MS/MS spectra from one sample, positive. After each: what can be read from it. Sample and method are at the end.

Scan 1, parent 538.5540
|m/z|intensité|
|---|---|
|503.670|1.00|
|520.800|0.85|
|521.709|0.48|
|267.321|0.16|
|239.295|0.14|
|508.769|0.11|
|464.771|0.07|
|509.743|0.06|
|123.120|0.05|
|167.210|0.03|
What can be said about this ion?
Ion formula C35H72NO2+; adduct and structure open. This scan alone may not settle the call. Much of the strong signal is not assigned to this ion. Eluted at 62.5 min.

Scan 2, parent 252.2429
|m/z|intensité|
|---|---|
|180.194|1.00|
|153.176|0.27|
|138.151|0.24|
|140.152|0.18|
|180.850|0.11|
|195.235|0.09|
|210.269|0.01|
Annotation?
Ion formula C15H30N3+; adduct and structure open. This scan alone may not settle the call. Much of the strong signal is not assigned to this ion. Eluted at 62.4 min.

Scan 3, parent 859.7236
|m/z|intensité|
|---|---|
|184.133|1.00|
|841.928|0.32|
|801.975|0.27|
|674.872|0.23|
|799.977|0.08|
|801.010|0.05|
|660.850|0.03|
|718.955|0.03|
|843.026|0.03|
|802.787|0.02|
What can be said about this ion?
Probably SM 44:1;O3, C49H99N2O7P, as [M+H]+. This scan alone may not settle the call. Estimated probability 0.76. Eluted at 62.5 min.
Peak formulas, by exact mass: 184.133 C10H18NO2+

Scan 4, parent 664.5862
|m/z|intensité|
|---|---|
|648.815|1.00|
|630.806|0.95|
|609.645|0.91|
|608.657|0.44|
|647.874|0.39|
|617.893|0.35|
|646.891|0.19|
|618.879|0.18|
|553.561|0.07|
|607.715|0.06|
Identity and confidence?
Best ion formula, uncertain: C41H78NO5+. This scan alone may not settle the call. Much of the strong signal is not assigned to this ion. Eluted at 62.6 min.

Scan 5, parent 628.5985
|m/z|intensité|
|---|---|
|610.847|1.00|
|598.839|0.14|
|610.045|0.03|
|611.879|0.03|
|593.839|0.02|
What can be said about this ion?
Reads as inorganic or metal-containing ion. This scan alone may not settle the call. Estimated probability 0.78. Eluted at 62.7 min.

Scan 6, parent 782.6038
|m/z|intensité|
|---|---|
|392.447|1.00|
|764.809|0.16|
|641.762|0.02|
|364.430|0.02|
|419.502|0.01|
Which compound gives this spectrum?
Best ion formula, uncertain: C45H85NO7P+. Much of the strong signal is not assigned to this ion. Eluted at 62.7 min.

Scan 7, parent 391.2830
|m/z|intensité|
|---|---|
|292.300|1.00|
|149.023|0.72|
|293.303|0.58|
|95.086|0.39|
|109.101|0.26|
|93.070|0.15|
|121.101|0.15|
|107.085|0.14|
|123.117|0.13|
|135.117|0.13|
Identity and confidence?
C24H39O4+; most likely C24H38O4 as [M+H]+. No structure assigned. Estimated probability 0.75. Eluted at 62.5 min.
Peak formulas, by exact mass: 149.023 C8H5O3+; 135.117 C10H15+; 123.117 C9H15+; 121.101 C9H13+; 109.101 C8H13+; 107.085 C8H11+; 95.086 C7H11+; 93.070 C7H9+

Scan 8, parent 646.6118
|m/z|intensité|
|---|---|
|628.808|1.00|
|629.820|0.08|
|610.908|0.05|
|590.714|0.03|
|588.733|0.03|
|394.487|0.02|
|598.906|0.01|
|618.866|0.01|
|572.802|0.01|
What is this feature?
Ion formula C42H80NO3+; adduct and structure open. This scan alone may not settle the call. Much of the strong signal is not assigned to this ion. Eluted at 62.7 min.

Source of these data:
Source: Homo sapiens
Mass spectrometer: LTQ Orbitrap Velos
Material: primary human airway epithelial cells
Treatment: icMERS-CoV infection
Method: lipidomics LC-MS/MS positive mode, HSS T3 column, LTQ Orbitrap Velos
Time: 48 h
Title: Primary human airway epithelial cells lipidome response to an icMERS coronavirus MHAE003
